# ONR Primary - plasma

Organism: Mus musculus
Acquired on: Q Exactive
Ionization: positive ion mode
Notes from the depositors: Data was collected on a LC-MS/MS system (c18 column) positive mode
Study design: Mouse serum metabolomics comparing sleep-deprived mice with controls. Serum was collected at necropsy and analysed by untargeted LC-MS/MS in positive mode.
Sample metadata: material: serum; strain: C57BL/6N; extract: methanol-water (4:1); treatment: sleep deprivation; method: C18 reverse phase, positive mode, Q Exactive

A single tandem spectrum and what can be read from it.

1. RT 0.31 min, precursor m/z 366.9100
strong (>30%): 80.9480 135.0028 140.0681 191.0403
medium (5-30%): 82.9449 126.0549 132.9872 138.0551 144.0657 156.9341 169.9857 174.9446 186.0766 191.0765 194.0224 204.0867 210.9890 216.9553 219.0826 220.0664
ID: Fragments with one fitting formula: 144.0657 C6H10NO3+, 138.0551 C7H8NO2+, 126.0549 C6H8NO2+. No confident formula. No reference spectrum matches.
